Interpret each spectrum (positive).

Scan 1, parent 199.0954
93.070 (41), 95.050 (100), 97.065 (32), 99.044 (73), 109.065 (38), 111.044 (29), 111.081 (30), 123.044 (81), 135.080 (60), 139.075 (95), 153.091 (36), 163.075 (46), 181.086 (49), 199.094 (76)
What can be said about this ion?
Neutral losses: H2O to 181.086, 2 H2O to 163.075, C2H4O2 to 139.075, CH2O2 + H2O to 135.080. Small ions: 123.044 C7H7O2+, 99.044 C5H7O2+, 95.050 C6H7O+. No formula scored well. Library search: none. Retention time: 50 s.

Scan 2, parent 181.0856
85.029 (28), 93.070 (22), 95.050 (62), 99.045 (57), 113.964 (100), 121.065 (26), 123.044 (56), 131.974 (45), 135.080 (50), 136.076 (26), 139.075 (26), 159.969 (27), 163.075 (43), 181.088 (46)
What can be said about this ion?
Neutral losses: H2O to 163.075, C2H2O to 139.075, CH2O2 to 135.080, C2H4O2 to 121.065. Assigned ions: 135.080 C9H11O+, 123.044 C7H7O2+, 99.045 C5H7O2+, 95.050 C6H7O+. Tentative composition C10H13O3+. (p = 0.67). Retention time: 51 s.

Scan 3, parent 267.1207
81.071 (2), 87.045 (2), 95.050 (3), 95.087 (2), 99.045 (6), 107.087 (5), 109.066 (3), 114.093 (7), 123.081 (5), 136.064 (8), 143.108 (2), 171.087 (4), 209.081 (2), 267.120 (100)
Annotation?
Small ions: 171.087 C6H11N4O2+, 123.081 C8H11O+, 109.066 C7H9O+. No formula scored well. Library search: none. Retention time: 64 s.

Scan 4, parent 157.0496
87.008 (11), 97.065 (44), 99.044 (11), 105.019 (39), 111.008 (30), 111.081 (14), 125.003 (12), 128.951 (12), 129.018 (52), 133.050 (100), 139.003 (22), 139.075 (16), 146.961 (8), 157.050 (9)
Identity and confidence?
Neutral losses: C2H4 to 129.018, C2H6O to 111.008. The ion is C7H9O4+. (p = 0.95). Retention time: 54 s.

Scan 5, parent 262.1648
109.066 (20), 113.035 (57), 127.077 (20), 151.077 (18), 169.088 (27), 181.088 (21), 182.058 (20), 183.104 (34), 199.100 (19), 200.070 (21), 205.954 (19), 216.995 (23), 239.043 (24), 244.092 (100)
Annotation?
Tentative composition C12H24NO5+. A better scan would help confirm this. Some main peaks are unassigned, so the spectrum may be mixed. Retention time: 48 s.

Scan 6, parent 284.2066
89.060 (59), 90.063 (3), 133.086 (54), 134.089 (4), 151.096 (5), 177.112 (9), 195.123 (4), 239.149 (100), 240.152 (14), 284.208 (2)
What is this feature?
Neutral losses: C2H7N to 239.149. [M+NH4]+ of C12H26O6; best candidate, uncertain: 3,6,9,12,15-Pentaoxaheptadecan-1-ol, CCOCCOCCOCCOCCOCCO. (p = 0.55). Retention time: 56 s.
Possible structures for C12H26O6 [M+NH4]+ (probability): 3,6,9,12,15-Pentaoxaheptadecan-1-ol, CCOCCOCCOCCOCCOCCO 0.55; something else 0.45

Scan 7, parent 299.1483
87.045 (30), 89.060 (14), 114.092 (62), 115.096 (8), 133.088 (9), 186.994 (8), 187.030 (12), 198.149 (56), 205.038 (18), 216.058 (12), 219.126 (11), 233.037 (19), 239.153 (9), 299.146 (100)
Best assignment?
Small ions: 114.092 C6H12NO+, 89.060 C4H9O2+, 87.045 C4H7O2+. Commonly read as 89.060 (polyethylene glycol unit), though other structures fit. No formula scored well. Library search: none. Retention time: 64 s.

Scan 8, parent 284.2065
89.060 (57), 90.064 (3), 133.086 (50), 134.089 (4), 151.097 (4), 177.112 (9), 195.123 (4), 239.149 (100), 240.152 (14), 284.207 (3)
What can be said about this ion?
Neutral losses: C2H7N to 239.149. Fragment formulas: 239.149 C10H23O6+, 151.097 C6H15O4+, 89.060 C4H9O2+. [M+NH4]+ of C12H26O6; best candidate, uncertain: 3,6,9,12,15-Pentaoxaheptadecan-1-ol, CCOCCOCCOCCOCCOCCO. (p = 0.55). Retention time: 61 s.
Possible structures for C12H26O6 [M+NH4]+ (probability): 3,6,9,12,15-Pentaoxaheptadecan-1-ol, CCOCCOCCOCCOCCOCCO 0.55; something else 0.45

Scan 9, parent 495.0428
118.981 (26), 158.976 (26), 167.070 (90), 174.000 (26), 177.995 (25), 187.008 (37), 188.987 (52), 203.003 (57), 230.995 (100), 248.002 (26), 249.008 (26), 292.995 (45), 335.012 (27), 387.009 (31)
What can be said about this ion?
Likely calcium adduct ion: CaC14H20N4O11Cl+. (p = 0.53). Retention time: 53 s.

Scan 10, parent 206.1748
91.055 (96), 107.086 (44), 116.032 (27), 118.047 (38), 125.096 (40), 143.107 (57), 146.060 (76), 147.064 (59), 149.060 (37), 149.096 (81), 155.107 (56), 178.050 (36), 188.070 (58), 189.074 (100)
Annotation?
Tentative composition C10H24NO3+. Some main peaks are unassigned, so the spectrum may be mixed. Retention time: 60 s.

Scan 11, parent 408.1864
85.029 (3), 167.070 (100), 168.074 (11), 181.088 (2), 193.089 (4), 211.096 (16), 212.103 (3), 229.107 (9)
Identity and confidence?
Assigned ions: 229.107 C11H17O5+, 211.096 C11H15O4+, 167.070 C9H11O3+. [M+NH4]+ of C17H26O10; a weak lead is COc1cc(CC(O)CO)cc(OC)c1OC1OC(CO)C(O)C(O)C1O or something close to it. (p = 0.53). Retention time: 50 s.
Possible structures for C17H26O10 [M+NH4]+ (probability): COc1cc(CC(O)CO)cc(OC)c1OC1OC(CO)C(O)C(O)C1O 0.53; Todatriol glucoside, COc1cc(CC(O)COC2OC(CO)C(O)C(O)C2O)cc(O)c1OC 0.10; COc1cc(CC(O)COC2OC(CO)C(O)C(O)C2O)cc(OC)c1O 0.06; something else 0.31

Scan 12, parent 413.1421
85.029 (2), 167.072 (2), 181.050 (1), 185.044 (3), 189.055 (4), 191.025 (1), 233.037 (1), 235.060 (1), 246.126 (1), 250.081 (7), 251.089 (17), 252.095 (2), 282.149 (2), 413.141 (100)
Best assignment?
Neutral losses: C6H10O5 to 251.089. [M+Na]+ of C17H26O10; a weak lead is COc1cc(CC(O)CO)cc(OC)c1OC1OC(CO)C(O)C(O)C1O or something close to it. (p = 0.64). Retention time: 50 s.
Possible structures for C17H26O10 [M+Na]+ (probability): COc1cc(CC(O)CO)cc(OC)c1OC1OC(CO)C(O)C(O)C1O 0.64; something else 0.36

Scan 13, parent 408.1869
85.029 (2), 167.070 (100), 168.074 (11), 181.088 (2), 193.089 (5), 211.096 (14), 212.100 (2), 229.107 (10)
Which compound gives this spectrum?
[M+NH4]+ of C17H26O10; a weak lead is COc1cc(CC(O)CO)cc(OC)c1OC1OC(CO)C(O)C(O)C1O or something close to it. (p = 0.53). Retention time: 56 s.
Possible structures for C17H26O10 [M+NH4]+ (probability): COc1cc(CC(O)CO)cc(OC)c1OC1OC(CO)C(O)C(O)C1O 0.53; Todatriol glucoside, COc1cc(CC(O)COC2OC(CO)C(O)C(O)C2O)cc(O)c1OC 0.10; COc1cc(CC(O)COC2OC(CO)C(O)C(O)C2O)cc(OC)c1O 0.06; something else 0.31

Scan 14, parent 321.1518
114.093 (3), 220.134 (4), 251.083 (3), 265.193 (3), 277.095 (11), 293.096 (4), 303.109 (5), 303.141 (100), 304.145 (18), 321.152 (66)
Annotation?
Neutral losses: H2O to 303.141. Tentative formulas, best first: C18H25O3S+ (score 0.11, explains 27%). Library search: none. Retention time: 66 s.

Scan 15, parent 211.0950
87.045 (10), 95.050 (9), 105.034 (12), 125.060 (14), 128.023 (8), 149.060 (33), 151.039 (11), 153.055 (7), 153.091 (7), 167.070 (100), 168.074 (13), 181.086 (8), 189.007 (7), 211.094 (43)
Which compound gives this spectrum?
Tentative composition C9H16NaO4+. A better scan would help confirm this. Retention time: 47 s.

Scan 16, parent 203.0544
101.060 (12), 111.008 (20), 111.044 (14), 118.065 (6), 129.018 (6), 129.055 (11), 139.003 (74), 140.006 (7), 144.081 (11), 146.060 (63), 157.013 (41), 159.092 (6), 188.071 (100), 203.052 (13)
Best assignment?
Neutral losses: C2H6O to 157.013, C2H2O3 to 129.055. The ion is C8H11O6+. A better scan would help confirm this. Retention time: 63 s.

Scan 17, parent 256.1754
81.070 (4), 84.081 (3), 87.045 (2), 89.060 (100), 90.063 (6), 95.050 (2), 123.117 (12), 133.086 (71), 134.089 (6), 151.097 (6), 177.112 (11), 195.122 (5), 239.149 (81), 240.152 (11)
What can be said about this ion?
Neutral losses: NH3 to 239.149. Main product ions: 239.149 C10H23O6+, 195.122 C8H19O5+, 177.112 C8H17O4+, 151.097 C6H15O4+, 123.117 C9H15+, 89.060 C4H9O2+. Likely pentaethylene glycol, OCCOCCOCCOCCOCCO (C10H22O6, [M+NH4]+). (p = 0.89). Retention time: 52 s.
Possible structures for C10H22O6 [M+NH4]+ (probability): pentaethylene glycol, OCCOCCOCCOCCOCCO 0.89; something else 0.11

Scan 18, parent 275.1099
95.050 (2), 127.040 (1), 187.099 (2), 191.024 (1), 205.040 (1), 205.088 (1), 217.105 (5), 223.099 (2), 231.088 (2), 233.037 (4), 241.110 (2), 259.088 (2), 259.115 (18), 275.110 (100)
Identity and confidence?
Tentative composition C10H20NaO7+. Retention time: 54 s.

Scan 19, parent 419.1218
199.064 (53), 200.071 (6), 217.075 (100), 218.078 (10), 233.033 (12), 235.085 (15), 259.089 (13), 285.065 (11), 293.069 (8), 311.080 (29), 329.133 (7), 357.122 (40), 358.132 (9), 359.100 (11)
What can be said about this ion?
Neutral losses: C2H4O2 to 359.100. C14H27O12S+; most likely C14H26O12S as [M+H]+. No structure assigned. A better scan would help confirm this. (p = 0.71). Retention time: 62 s.

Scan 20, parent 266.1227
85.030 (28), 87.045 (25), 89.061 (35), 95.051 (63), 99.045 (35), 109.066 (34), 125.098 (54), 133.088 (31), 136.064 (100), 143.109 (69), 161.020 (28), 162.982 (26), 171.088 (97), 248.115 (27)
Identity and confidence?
Small ions: 171.088 C6H11N4O2+. No formula scored well. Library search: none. Retention time: 57 s.

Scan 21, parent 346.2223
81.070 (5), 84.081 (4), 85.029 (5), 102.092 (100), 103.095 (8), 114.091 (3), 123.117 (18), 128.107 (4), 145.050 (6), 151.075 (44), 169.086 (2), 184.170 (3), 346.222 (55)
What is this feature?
The ion is C17H32NO6+. A better scan would help confirm this. (p = 0.95). Retention time: 67 s.

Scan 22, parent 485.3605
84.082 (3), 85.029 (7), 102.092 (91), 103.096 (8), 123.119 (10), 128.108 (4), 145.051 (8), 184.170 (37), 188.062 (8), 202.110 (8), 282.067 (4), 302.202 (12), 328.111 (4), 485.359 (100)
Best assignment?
Tentative composition C26H49N2O6+. A better scan would help confirm this. (p = 0.63). Retention time: 64 s.
Possible structures for C26H48N2O6 [M+H]+ (probability): CC1(C)CC(OC(=O)CCC(=O)OC2CC(C)(C)N(CCO)C(C)(C)C2)CC(C)(C)N1CCO 0.14; CC(O)N1C(C)(C)CC(OC(=O)CCC(=O)OC2CC(C)(C)N(C(C)O)C(C)(C)C2)CC1(C)C 0.03; something else 0.83

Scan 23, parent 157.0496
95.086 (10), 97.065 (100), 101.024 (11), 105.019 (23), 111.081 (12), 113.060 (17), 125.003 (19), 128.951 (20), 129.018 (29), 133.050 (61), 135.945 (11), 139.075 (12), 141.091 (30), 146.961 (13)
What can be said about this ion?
Neutral losses: C2H4 to 129.018, CO2 to 113.060. Fragment formulas: 129.018 C5H5O4+, 113.060 C6H9O2+, 105.019 C3H5O4+. The ion is C7H9O4+. Retention time: 48 s.

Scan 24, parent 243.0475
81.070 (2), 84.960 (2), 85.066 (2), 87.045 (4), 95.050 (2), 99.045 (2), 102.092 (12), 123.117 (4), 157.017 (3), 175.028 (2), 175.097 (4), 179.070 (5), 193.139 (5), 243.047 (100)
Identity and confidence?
Small ions: 87.045 C4H7O2+. No formula scored well. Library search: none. Retention time: 48 s.

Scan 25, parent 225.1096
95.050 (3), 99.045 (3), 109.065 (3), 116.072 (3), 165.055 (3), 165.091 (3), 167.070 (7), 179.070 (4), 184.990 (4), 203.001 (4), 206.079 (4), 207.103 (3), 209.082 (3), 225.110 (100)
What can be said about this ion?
Tentative composition C10H18NaO4+. A better scan would help confirm this. Retention time: 49 s.

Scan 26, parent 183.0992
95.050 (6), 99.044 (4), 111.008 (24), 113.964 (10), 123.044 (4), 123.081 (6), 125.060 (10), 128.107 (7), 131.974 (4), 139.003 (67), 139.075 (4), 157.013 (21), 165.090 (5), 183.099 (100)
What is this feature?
The ion is C6H11N6O+. A better scan would help confirm this. Some main peaks are unassigned, so the spectrum may be mixed. Retention time: 63 s.

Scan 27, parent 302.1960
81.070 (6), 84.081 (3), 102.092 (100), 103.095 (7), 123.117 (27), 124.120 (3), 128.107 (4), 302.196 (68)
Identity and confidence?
[M+H]+ of C15H27NO5; best candidate, uncertain: CC1(C)CC(OC(=O)CCC(=O)O)CC(C)(C)N1CCO. (p = 0.66). Retention time: 50 s.
Possible structures for C15H27NO5 [M+H]+ (probability): CC1(C)CC(OC(=O)CCC(=O)O)CC(C)(C)N1CCO 0.66; CC1(C)CC(O)CC(C)(C)N1CCOC(=O)CCC(=O)O 0.05; CCON1C(C)(C)CC(OC(=O)CCC(=O)O)CC1(C)C 0.04; CC(O)N1C(C)(C)CC(OC(=O)CCC(=O)O)CC1(C)C 0.03; something else 0.22

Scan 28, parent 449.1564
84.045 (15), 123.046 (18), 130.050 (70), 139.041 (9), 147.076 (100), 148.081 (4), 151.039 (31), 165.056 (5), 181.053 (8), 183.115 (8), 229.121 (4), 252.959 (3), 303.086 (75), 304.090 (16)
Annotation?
C21H25N2O9+; most likely C21H24N2O9 as [M+H]+. No structure assigned. (p = 0.88). Retention time: 64 s.
Possible structures for C21H24N2O9 [M+H]+ (probability): NC(=O)CCC(NCc1c(O)cc(O)c2c1OC(c1ccc(O)c(O)c1)C(O)C2)C(=O)O (in silico) 0.15; something else 0.85

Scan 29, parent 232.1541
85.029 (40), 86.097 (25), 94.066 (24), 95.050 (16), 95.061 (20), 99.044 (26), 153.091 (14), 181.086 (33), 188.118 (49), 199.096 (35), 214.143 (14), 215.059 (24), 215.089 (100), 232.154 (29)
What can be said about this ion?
Neutral losses: H2O to 214.143, C6H10O4 to 86.097. Tentative composition C11H22NO4+. Some main peaks are unassigned, so the spectrum may be mixed. Retention time: 47 s.

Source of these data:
Listed for the study as a whole: Homo sapiens, environmental samples
Acquired on: Orbitrap (Q-Exactive)
Preparation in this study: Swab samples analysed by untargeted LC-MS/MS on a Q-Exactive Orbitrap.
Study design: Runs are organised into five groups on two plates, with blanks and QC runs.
Material: swab
Accession: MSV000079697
